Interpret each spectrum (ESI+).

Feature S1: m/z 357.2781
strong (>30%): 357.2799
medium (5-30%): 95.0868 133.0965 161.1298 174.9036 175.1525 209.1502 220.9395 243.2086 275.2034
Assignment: The ion is C24H37O2+. This scan alone may not settle the call. Some main peaks are unassigned, so the spectrum may be mixed. Retention 4.1 min.

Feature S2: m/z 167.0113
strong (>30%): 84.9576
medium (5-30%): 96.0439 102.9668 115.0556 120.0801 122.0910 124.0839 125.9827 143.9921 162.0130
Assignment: Likely inorganic or metal-containing ion. Retention 4.2 min.

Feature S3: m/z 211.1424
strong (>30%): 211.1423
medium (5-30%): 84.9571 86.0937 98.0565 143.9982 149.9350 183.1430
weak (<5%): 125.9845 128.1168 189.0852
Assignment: The ion is C11H19N2O2+. This scan alone may not settle the call. Retention 4.6 min.

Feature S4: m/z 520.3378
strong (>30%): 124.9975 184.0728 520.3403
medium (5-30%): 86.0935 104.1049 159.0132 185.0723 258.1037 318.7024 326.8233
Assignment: Tentatively the lipid LPC 18:2 (C26H50NO7P, [M+H]+). Retention 4.7 min.
Peak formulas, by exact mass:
520.3403 = precursor
184.0728 = C5H15NO4P+

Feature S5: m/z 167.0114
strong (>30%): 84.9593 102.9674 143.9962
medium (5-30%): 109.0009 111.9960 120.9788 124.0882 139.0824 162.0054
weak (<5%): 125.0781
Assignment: Likely inorganic or metal-containing ion. Retention 4.7 min.

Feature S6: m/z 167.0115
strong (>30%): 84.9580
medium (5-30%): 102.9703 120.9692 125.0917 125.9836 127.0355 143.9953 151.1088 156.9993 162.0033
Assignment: Likely inorganic or metal-containing ion. Retention 5.2 min.

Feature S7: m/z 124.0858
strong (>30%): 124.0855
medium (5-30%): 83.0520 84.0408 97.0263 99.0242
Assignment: Ion formula probably C6H10N3+. This scan alone may not settle the call. Retention 5.5 min.

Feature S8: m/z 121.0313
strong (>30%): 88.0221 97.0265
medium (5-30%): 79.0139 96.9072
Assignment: Ion formula probably C4H9O2S+. Some main peaks are unassigned, so the spectrum may be mixed. Retention 5.7 min.

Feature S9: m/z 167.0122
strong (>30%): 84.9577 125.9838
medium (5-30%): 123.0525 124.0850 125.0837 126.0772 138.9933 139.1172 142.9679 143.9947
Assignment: Probably not a sample metabolite as such: calcium adduct ion, CaC5H7N2O2+. This scan alone may not settle the call. Retention 5.8 min.

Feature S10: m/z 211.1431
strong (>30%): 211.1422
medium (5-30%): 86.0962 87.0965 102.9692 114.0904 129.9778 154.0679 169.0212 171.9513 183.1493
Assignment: [M+H]+ of C11H18N2O2; a weak lead is Cyclo(proline-leucine), CC(C)CC1NC(=O)C2CCCN2C1=O or something close to it. Retention 6.8 min.

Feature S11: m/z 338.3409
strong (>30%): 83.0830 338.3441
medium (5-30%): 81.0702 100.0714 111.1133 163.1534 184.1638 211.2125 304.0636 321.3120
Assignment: Losses from the precursor: NH3 to 321.3120. By mass alone: 81.0702 C6H9+. No formula scored well. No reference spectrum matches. Retention 7.8 min.

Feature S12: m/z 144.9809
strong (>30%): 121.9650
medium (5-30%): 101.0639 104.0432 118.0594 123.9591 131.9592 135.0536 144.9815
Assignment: Likely inorganic or metal-containing ion. Retention 8.9 min.

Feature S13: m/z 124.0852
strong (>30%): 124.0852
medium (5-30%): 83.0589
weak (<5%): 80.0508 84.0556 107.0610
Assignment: Ion formula probably C4H11N3Na+. This scan alone may not settle the call. Retention 9.5 min.

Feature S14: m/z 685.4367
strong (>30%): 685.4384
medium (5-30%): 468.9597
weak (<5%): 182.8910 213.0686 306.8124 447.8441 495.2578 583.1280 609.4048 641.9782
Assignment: Ion formula probably C42H63NaO4P+. This scan alone may not settle the call. Retention 9.5 min.

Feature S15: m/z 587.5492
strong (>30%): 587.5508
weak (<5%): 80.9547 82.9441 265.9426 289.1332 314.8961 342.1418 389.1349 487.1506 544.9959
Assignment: The ion is C36H72N2NaO2+. Another ion of the same compound would help confirm this. Retention 9.5 min.

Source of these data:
MS platform: maXis
Run type: blank
Method: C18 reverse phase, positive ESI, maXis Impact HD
Dataset: HMP cultures full set
Keywords: bacteria, cultures, gut
